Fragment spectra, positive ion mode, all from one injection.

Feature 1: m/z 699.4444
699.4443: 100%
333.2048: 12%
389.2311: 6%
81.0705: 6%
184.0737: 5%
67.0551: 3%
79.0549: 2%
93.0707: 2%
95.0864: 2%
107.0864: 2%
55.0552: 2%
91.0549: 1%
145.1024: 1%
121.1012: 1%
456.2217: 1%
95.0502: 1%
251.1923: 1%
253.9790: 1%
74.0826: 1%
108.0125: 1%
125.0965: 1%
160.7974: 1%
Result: By mass alone: 125.0965 C8H13O+, 121.1012 C9H13+, 81.0705 C6H9+. Collision energy 27.5.

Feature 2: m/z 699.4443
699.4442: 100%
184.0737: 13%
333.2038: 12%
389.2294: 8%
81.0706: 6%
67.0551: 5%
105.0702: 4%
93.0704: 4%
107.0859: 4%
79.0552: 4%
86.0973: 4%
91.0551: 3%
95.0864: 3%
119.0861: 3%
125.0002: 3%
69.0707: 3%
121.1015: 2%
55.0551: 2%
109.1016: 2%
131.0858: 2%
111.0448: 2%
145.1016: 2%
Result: By mass alone: 145.1016 C11H13+, 131.0858 C10H11+, 121.1015 C9H13+, 119.0861 C9H11+, 109.1016 C8H13+, 107.0859 C8H11+, 105.0702 C8H9+, 93.0704 C7H9+. Collision energy 27.5.

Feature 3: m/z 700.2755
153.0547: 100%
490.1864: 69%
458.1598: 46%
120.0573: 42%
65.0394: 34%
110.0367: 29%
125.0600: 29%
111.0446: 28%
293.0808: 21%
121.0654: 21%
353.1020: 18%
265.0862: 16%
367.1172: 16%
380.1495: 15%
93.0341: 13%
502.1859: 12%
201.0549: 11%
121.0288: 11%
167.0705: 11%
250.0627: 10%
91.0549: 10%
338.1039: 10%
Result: Ranked ion formulas (unconfirmed): C39H42NO11+ (94% of fragment height). If right, neutral C39H41NO11, [M+H]+. If C39H42NO11+: fragments: 502.1859 C29H28NO7+, 490.1864 C28H28NO7+, 458.1598 C27H24NO6+, 380.1495 C22H22NO5+, 367.1172 C21H19O6+, 353.1020 C20H17O6+, 338.1039 C19H16NO5+, 293.0808 C18H13O4+, 265.0862 C17H13O3+, 201.0549 C12H9O3+, 167.0705 C9H11O3+, 153.0547 C8H9O3+, 125.0600 C7H9O2+, 121.0654 C8H9O+, 121.0288 C7H5O2+, 111.0446 C6H7O2+, 93.0341 C6H5O+, 91.0549 C7H7+, 65.0394 C5H5+. Collision energy 27.5.

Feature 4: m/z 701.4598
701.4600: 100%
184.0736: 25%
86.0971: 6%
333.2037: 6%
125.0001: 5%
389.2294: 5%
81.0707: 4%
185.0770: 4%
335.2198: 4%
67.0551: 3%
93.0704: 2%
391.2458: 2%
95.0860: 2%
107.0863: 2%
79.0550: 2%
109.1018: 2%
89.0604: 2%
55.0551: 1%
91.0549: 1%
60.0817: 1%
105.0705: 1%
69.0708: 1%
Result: By mass alone: 109.1018 C8H13+, 105.0705 C8H9+, 95.0860 C7H11+, 93.0704 C7H9+. Collision energy 27.5.

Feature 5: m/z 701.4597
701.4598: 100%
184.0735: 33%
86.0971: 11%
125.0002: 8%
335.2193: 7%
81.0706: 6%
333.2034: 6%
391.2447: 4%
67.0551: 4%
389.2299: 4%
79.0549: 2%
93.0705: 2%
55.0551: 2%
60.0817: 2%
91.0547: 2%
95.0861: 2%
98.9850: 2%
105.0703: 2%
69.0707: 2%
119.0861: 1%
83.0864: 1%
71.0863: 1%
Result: By mass alone: 105.0703 C8H9+, 95.0861 C7H11+, 91.0547 C7H7+. Collision energy 27.5.

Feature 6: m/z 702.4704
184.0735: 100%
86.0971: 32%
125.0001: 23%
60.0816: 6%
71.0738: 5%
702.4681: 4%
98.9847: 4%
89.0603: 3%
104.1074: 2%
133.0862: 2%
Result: Tentative composition C37H69NO9P+. Collision energy 27.5.
Peaks: 702.4681: C37H69NO9P+ (precursor); 184.0735: C5H15NO4P+; 125.0001: C2H6O4P+; 86.0971: C5H12N+; 60.0816: C3H10N+

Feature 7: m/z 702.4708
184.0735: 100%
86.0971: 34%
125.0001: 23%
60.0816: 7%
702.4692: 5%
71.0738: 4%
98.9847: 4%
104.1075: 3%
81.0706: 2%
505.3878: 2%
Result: Tentative composition C37H69NO9P+. Collision energy 27.5.
Peaks: 702.4692: C37H69NO9P+ (precursor); 184.0735: C5H15NO4P+; 125.0001: C2H6O4P+; 86.0971: C5H12N+; 60.0816: C3H10N+

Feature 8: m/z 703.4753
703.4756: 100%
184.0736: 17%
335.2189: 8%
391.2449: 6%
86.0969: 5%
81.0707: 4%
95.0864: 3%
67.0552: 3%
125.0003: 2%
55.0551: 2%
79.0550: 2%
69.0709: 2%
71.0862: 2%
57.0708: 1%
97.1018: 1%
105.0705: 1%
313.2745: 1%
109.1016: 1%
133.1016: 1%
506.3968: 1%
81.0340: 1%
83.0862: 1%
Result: By mass alone: 133.1016 C10H13+, 109.1016 C8H13+, 105.0705 C8H9+, 86.0969 C5H12N+, 81.0340 C5H5O+. Collision energy 27.5.

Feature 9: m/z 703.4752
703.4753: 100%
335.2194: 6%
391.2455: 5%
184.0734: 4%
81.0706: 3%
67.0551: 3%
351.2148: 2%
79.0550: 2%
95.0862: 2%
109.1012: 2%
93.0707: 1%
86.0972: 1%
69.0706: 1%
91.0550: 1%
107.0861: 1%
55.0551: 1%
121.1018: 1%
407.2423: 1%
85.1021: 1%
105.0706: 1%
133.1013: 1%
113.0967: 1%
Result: By mass alone: 133.1013 C10H13+, 121.1018 C9H13+, 113.0967 C7H13O+, 109.1012 C8H13+, 107.0861 C8H11+, 95.0862 C7H11+. Collision energy 27.5.

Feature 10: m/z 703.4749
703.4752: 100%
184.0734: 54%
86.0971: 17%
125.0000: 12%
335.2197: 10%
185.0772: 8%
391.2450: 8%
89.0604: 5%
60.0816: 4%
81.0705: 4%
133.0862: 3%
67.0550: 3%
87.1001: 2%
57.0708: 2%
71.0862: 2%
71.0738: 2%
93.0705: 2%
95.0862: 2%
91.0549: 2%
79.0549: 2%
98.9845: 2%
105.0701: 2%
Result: By mass alone: 133.0862 C6H13O3+, 86.0971 C5H12N+, 81.0705 C6H9+. Collision energy 27.5.

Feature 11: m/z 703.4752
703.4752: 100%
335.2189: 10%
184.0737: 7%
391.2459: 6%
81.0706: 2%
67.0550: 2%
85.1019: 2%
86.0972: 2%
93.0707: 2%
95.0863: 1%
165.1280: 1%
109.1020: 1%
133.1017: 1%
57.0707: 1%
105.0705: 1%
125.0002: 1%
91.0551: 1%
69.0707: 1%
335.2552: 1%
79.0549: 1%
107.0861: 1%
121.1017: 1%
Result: By mass alone: 165.1280 C11H17O+, 133.1017 C10H13+, 121.1017 C9H13+, 107.0861 C8H11+, 105.0705 C8H9+. Collision energy 27.5.

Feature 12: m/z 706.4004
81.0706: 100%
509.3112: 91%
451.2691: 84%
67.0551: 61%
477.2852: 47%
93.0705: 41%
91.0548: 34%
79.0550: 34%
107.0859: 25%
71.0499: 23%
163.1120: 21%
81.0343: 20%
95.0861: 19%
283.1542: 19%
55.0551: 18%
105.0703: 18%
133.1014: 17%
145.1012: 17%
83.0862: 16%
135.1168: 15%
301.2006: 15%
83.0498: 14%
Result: A weak lead: MGDG 25:4;O4, C34H56O14, [M+NH4]+. (p = 0.75). Collision energy 27.5.
Peaks: 509.3112: C28H45O8+ (loss of C6H15NO6); 451.2691: C25H39O7+; 301.2006: C16H29O5+; 283.1542: C15H23O5+; 163.1120: C11H15O+; 145.1012: C11H13+; 135.1168: C10H15+; 133.1014: C10H13+; 107.0859: C8H11+; 105.0703: C8H9+; 95.0861: C7H11+; 93.0705: C7H9+; 91.0548: C7H7+; 83.0862: C6H11+; 83.0498: C5H7O+; 81.0706: C6H9+; 81.0343: C5H5O+; 79.0550: C6H7+; 71.0499: C4H7O+; 67.0551: C5H7+; 55.0551: C4H7+

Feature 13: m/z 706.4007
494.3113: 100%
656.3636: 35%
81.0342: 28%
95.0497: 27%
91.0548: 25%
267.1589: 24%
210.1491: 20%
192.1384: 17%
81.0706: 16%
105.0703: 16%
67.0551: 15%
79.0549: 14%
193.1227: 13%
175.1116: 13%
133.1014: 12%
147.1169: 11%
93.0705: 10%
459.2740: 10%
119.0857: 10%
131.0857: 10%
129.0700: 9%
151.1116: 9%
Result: Tentative composition C34H60NO14+. (p = 0.83). Collision energy 27.5.
Peaks: 656.3636: C33H54NO12+ (loss of CH6O2); 494.3113: C27H44NO7+; 267.1589: C15H23O4+; 210.1491: C12H20NO2+; 193.1227: C12H17O2+; 192.1384: C12H18NO+; 175.1116: C12H15O+; 151.1116: C10H15O+; 147.1169: C11H15+; 133.1014: C10H13+; 131.0857: C10H11+; 129.0700: C10H9+; 119.0857: C9H11+; 105.0703: C8H9+; 95.0497: C6H7O+; 93.0705: C7H9+; 91.0548: C7H7+; 81.0706: C6H9+; 81.0342: C5H5O+; 79.0549: C6H7+; 67.0551: C5H7+

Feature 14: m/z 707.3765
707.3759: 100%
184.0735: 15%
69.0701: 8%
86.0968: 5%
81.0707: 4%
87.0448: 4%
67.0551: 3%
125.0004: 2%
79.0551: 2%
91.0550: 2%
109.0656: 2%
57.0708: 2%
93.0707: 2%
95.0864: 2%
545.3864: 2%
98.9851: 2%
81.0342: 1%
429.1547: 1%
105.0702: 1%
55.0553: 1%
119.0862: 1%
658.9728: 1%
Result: By mass alone: 119.0862 C9H11+, 105.0702 C8H9+, 86.0968 C5H12N+, 69.0701 C5H9+. Collision energy 27.5.

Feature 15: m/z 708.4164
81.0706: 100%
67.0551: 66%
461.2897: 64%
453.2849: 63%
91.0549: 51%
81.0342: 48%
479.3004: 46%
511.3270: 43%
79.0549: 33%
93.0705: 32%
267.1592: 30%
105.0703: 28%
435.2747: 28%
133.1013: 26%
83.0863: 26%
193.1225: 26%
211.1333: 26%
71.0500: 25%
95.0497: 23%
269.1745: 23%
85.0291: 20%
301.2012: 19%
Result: C34H62NO14+; most likely C34H58O14 as [M+NH4]+. No structure assigned. (p = 0.86). Collision energy 27.5.
Peaks: 511.3270: C28H47O8+ (loss of C6H15NO6); 453.2849: C25H41O7+; 301.2012: C16H29O5+; 269.1745: C15H25O4+; 267.1592: C15H23O4+; 211.1333: C12H19O3+; 193.1225: C12H17O2+; 133.1013: C10H13+; 105.0703: C8H9+; 95.0497: C6H7O+; 93.0705: C7H9+; 91.0549: C7H7+; 85.0291: C4H5O2+; 83.0863: C6H11+; 81.0706: C6H9+; 81.0342: C5H5O+; 79.0549: C6H7+; 71.0500: C4H7O+; 67.0551: C5H7+

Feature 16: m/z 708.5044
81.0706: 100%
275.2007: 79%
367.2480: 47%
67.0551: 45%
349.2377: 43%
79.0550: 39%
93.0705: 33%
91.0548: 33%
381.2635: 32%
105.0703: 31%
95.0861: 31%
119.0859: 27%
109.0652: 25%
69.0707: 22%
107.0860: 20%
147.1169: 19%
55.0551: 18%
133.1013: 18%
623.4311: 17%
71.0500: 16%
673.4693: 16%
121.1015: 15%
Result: C40H70NO9+; most likely C40H66O9 as [M+NH4]+. No structure assigned. (p = 0.76). Collision energy 27.5.
Peaks: 673.4693: C40H65O8+ (loss of H2O + NH3); 623.4311: C39H59O6+ (loss of CH11NO3); 381.2635: C22H37O5+; 367.2480: C21H35O5+; 349.2377: C21H33O4+; 275.2007: C18H27O2+; 147.1169: C11H15+; 133.1013: C10H13+; 121.1015: C9H13+; 119.0859: C9H11+; 109.0652: C7H9O+; 107.0860: C8H11+; 105.0703: C8H9+; 95.0861: C7H11+; 93.0705: C7H9+; 91.0548: C7H7+; 81.0706: C6H9+; 79.0550: C6H7+; 71.0500: C4H7O+; 69.0707: C5H9+; 67.0551: C5H7+; 55.0551: C4H7+

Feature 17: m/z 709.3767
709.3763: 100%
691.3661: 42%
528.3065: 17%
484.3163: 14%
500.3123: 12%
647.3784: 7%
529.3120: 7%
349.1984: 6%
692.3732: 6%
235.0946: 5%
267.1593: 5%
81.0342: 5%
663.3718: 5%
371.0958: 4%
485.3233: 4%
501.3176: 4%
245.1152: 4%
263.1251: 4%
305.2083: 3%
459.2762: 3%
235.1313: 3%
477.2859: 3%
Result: Neutral losses: H2O to 691.3661, CH2O2 to 663.3718. Collision energy 27.5.

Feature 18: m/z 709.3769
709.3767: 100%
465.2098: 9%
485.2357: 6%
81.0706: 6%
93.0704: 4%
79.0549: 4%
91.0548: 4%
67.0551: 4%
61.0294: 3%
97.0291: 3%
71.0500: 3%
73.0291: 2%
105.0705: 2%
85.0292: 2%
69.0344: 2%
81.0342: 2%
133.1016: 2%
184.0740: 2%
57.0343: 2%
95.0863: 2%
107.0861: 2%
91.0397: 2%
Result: Tentative composition C35H58NaO13+. (p = 0.57). Collision energy 27.5.
Peaks: 709.3767: C35H58NaO13+ (precursor); 485.2357: C22H38NaO10+; 465.2098: C22H34NaO9+; 184.0740: C9H12O4+•; 133.1016: C10H13+; 107.0861: C8H11+; 105.0705: C8H9+; 97.0291: C5H5O2+; 95.0863: C7H11+; 93.0704: C7H9+; 91.0548: C7H7+; 91.0397: C3H7O3+; 85.0292: C4H5O2+; 81.0706: C6H9+; 81.0342: C5H5O+; 79.0549: C6H7+; 73.0291: C3H5O2+; 71.0500: C4H7O+; 69.0344: C4H5O+; 67.0551: C5H7+; 61.0294: C2H5O2+; 57.0343: C3H5O+

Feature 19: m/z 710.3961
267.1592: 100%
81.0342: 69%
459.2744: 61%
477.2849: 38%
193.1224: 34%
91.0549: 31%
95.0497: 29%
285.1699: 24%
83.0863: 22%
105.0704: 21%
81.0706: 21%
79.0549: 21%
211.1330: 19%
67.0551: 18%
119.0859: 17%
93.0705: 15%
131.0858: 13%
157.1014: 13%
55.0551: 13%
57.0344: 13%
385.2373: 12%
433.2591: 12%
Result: By mass alone: 157.1014 C12H13+, 131.0858 C10H11+, 119.0859 C9H11+, 105.0704 C8H9+, 95.0497 C6H7O+, 93.0705 C7H9+. Collision energy 27.5.

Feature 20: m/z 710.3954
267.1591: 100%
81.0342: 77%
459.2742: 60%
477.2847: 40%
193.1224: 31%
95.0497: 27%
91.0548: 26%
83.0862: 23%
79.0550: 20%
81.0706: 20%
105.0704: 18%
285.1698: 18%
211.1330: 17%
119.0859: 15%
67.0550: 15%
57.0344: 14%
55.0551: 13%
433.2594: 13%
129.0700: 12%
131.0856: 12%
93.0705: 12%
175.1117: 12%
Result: By mass alone: 131.0856 C10H11+, 129.0700 C10H9+, 119.0859 C9H11+, 105.0704 C8H9+, 95.0497 C6H7O+, 93.0705 C7H9+, 91.0548 C7H7+. Commonly read as 91.0548 (benzyl or tropylium), though other structures fit. Ranked ion formulas (unconfirmed): C37H62NO8P2+ (80% of fragment height). Collision energy 27.5.

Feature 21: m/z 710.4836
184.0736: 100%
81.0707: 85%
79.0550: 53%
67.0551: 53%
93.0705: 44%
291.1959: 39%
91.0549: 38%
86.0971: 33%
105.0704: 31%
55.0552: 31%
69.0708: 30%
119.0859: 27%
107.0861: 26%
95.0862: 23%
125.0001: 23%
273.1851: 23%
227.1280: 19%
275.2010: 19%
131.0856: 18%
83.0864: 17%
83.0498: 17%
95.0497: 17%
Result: By mass alone: 131.0856 C10H11+, 119.0859 C9H11+, 107.0861 C8H11+, 105.0704 C8H9+, 95.0497 C6H7O+. Collision energy 27.5.

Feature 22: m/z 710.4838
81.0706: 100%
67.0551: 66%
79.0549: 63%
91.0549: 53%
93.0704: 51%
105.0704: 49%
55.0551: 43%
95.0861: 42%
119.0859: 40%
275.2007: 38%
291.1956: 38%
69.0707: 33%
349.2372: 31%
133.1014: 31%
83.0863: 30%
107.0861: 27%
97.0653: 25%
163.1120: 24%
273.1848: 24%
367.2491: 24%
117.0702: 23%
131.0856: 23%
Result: By mass alone: 163.1120 C11H15O+, 133.1014 C10H13+, 131.0856 C10H11+, 119.0859 C9H11+, 117.0702 C9H9+, 107.0861 C8H11+, 105.0704 C8H9+, 97.0653 C6H9O+, 95.0861 C7H11+, 93.0704 C7H9+. Collision energy 27.5.

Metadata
Species named by the depositors: Persicaria chinensis
Acquired on: Q Exactive
Data set: Reference metabolome of Persicaria chinensis, several tissues, redundant spectra removed
